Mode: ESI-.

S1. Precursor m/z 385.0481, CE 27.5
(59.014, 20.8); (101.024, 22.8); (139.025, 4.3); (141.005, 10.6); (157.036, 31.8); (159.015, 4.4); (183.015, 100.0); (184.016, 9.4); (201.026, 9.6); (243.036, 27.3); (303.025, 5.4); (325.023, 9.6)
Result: Low-mass fragments fit 101.024 C4H5O3-, 59.014 C2H3O2-.

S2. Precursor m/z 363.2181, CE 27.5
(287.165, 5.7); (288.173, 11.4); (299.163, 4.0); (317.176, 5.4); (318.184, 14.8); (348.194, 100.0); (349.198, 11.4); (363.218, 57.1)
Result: Peaks explained: 317.176 C19H25O4-, 287.165 C18H23O3-. Likely formula C21H32O5 ([M-H]-, ion C21H31O5-). Estimated probability 0.72.

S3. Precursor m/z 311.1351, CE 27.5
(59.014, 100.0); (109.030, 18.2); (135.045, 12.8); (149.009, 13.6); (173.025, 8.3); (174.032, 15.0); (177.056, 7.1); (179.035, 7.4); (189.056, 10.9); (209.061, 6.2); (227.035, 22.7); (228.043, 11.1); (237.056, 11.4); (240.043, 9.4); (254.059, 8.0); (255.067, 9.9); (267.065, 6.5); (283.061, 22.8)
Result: Low-mass fragments fit 109.030 C6H5O2-, 59.014 C2H3O2-. Formula candidates: C12H23O9- (37% of fragment height).

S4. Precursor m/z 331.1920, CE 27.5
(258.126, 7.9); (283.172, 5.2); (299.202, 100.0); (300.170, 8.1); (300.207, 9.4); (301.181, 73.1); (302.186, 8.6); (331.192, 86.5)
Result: Precursor loses CH2O to 301.181. Best ion formula, uncertain: C20H27O4-.

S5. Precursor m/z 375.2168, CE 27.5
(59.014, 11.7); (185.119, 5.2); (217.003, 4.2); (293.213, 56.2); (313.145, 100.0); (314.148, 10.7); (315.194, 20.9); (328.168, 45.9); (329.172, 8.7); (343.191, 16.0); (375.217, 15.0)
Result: Precursor loses CH4O to 343.191. Fragments: 313.145 C19H21O4-, 293.213 C18H29O3-. Best ion formula, uncertain: C22H31O5-. Estimated probability 0.60.

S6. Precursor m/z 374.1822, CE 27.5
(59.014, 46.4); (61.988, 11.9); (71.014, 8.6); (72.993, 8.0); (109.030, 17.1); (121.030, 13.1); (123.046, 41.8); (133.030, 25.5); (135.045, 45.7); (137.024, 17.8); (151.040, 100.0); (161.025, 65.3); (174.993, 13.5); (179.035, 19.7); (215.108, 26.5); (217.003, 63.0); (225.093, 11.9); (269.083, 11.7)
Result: Low-mass fragments fit 137.024 C7H5O3-, 123.046 C7H7O2-, 109.030 C6H5O2-, 72.993 C2HO3-, 71.014 C3H3O2-, 59.014 C2H3O2-.

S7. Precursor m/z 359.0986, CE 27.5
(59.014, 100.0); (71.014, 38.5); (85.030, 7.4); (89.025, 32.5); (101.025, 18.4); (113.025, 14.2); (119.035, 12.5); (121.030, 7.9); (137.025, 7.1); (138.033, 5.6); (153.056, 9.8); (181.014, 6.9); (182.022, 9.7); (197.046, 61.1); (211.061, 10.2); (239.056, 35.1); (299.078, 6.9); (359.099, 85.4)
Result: Precursor loses C6H10O5 to 197.046. Tentatively COc1cc(C(=O)OCC2OC(O)C(O)C(O)C2O)cc(OC)c1O or a related isomer (C15H20O10, [M-H]-). Likely class: Tannins. Estimated probability 0.64.
Possible structures for C15H20O10 [M-H]- (probability): COc1cc(C(=O)OCC2OC(O)C(O)C(O)C2O)cc(OC)c1O (64%) | other (36%)

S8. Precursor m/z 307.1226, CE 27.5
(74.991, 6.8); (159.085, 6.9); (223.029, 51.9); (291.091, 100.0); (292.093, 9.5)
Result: Formula candidates: C13H23O6S- (84% of fragment height). Top candidate: [M-H]- of C13H24O6S.

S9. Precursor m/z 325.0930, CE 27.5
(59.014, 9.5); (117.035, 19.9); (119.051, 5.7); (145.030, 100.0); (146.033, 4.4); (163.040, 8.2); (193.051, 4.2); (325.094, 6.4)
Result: Precursor loses C6H12O6 to 145.030. Tentatively O=C(C=Cc1ccc(O)cc1)OC1C(O)OC(CO)C(O)C1O or a related isomer (C15H18O8, [M-H]-). Likely class: Cinnamic acids and derivatives. Estimated probability 0.52.
Possible structures for C15H18O8 [M-H]- (probability): O=C(C=Cc1ccc(O)cc1)OC1C(O)OC(CO)C(O)C1O (22%) | O=C(C=Cc1ccc(O)cc1)OC1C(CO)OC(O)C(O)C1O (3%) | other (75%)

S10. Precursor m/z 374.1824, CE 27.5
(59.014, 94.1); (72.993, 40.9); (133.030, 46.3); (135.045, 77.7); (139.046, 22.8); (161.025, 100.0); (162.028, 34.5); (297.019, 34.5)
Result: Formula candidates: C17H28NO8- (72% of fragment height). Under C17H28NO8-: main product ions: 161.025 C9H5O3-, 59.014 C2H3O2-.

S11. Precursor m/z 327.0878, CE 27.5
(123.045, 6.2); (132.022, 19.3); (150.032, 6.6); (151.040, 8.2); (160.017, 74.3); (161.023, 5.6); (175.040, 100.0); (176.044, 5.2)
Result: Fragment formulas: 175.040 C10H7O3-, 151.040 C8H7O3-. Likely formula C18H16O6 ([M-H]-, ion C18H15O6-). Estimated probability 0.78.
Possible structures for C18H16O6 [M-H]- (probability): COc1cc(C=CC(=O)OC=Cc2ccc(O)c(O)c2)ccc1O (in silico) (15%) | COc1cc(C=CC(=O)Oc2ccc(C=O)cc2OC)ccc1O (3%) | other (82%)

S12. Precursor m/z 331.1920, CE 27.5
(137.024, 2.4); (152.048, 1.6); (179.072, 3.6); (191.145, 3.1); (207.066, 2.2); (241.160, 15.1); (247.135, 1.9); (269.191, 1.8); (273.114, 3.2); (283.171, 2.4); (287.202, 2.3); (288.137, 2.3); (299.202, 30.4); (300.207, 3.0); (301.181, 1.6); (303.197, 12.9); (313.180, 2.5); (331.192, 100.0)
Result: Precursor loses CO to 303.197. Assigned ions: 313.180 C20H25O3-, 303.197 C19H27O3-, 273.114 C16H17O4-, 241.160 C17H21O-, 191.145 C13H19O-, 179.072 C10H11O3-. The ion is C20H27O4-. Estimated probability 1.00.

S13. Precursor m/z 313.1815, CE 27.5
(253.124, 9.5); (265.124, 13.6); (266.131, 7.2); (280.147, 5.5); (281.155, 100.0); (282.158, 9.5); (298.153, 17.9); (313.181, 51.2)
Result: Precursor loses CH4O to 281.155. Best ion formula, uncertain: C20H25O3-. Estimated probability 0.84.

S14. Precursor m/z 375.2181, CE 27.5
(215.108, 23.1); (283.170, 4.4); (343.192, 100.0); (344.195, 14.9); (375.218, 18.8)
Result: Precursor loses CH4O to 343.192. Likely formula C22H32O5 ([M-H]-, ion C22H31O5-). Estimated probability 0.72.

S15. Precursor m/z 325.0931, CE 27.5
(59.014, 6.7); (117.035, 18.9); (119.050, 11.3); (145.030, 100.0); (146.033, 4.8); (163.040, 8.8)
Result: Precursor loses C6H12O6 to 145.030. Tentatively O=C(C=Cc1ccc(O)cc1)OC1C(O)OC(CO)C(O)C1O or a related isomer (C15H18O8, [M-H]-). Likely class: Cinnamic acids and derivatives. Estimated probability 0.52.
Possible structures for C15H18O8 [M-H]- (probability): O=C(C=Cc1ccc(O)cc1)OC1C(O)OC(CO)C(O)C1O (22%) | O=C(C=Cc1ccc(O)cc1)OC1C(CO)OC(O)C(O)C1O (3%) | other (75%)

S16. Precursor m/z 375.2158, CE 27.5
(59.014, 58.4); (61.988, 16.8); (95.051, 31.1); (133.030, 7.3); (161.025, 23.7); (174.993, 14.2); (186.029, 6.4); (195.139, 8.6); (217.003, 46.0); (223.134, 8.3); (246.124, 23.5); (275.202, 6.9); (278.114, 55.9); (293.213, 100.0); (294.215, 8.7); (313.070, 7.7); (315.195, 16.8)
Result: Precursor loses C2H4O2 to 315.195. Low-mass fragments fit 95.051 C6H7O-, 59.014 C2H3O2-.

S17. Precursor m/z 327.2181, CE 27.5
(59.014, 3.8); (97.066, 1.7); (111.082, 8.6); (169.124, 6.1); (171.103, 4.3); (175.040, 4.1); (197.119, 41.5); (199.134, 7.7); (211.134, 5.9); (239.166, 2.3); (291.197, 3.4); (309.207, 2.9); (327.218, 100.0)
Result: Fragments: 211.134 C12H19O3-, 199.134 C11H19O3-, 197.119 C11H17O3-, 171.103 C9H15O3-, 169.124 C10H17O2-, 111.082 C7H11O-. Likely formula C18H32O5 ([M-H]-, ion C18H31O5-). Likely class: Fatty Acyls. Estimated probability 0.98.

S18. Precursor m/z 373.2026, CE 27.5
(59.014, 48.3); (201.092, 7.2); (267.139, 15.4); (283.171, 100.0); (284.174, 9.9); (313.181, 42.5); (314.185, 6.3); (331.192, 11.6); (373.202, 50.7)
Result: Precursor loses C2H2O to 331.192, C2H4O2 to 313.181. Fragments: 313.181 C20H25O3-, 283.171 C19H23O2-, 59.014 C2H3O2-. Best ion formula, uncertain: C22H29O5-. Estimated probability 0.89.

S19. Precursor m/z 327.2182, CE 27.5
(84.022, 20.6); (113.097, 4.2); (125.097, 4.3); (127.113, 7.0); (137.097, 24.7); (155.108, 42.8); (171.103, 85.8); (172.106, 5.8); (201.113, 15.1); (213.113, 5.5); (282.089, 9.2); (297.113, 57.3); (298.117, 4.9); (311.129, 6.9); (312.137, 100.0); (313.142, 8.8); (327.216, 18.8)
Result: Fragment formulas: 201.113 C10H17O4-, 171.103 C9H15O3-, 155.108 C9H15O2-, 137.097 C9H13O-. The ion is C18H31O5-. Likely class: Fatty Acyls. Estimated probability 0.95.

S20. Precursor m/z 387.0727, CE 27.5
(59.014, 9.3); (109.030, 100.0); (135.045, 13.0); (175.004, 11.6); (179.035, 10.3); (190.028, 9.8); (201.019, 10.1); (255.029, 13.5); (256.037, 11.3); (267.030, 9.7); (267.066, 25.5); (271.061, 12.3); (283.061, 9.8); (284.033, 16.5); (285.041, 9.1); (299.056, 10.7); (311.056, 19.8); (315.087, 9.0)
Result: Likely formula C19H16O9 ([M-H]-, ion C19H15O9-). Estimated probability 0.90.

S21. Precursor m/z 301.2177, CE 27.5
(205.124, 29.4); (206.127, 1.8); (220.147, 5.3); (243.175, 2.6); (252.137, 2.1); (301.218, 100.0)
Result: Fragment formulas: 243.175 C17H23O-, 205.124 C13H17O2-. Best ion formula, uncertain: C20H29O2-. Estimated probability 0.89.

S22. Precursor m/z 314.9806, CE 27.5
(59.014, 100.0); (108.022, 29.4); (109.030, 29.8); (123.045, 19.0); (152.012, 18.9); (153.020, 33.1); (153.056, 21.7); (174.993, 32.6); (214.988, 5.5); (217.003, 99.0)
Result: Precursor loses H3PO4 to 217.003. Low-mass fragments fit 109.030 C6H5O2-, 59.014 C2H3O2-.

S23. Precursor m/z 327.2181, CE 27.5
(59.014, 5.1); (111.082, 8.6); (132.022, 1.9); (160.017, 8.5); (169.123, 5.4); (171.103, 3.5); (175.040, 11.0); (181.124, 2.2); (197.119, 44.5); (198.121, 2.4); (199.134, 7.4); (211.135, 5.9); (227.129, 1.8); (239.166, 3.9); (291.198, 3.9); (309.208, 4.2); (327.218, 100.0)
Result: Likely formula C18H32O5 ([M-H]-, ion C18H31O5-). Likely class: Fatty Acyls. Estimated probability 0.96.

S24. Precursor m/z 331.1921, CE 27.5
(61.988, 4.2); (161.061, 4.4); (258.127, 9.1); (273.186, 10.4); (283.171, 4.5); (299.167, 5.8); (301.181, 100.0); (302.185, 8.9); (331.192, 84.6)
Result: Precursor loses CH2O to 301.181. Best ion formula, uncertain: C20H27O4-. Likely class: Prenol lipids. Estimated probability 0.82.

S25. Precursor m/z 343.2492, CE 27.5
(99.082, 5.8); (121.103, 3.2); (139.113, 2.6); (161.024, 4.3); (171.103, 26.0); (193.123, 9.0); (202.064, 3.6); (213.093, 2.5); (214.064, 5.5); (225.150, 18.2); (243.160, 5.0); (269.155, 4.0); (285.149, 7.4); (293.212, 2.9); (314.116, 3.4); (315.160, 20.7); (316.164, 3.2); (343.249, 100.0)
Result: Likely the lipid FA 19:1;O3 (C19H36O5, [M-H]-). Estimated probability 0.82.
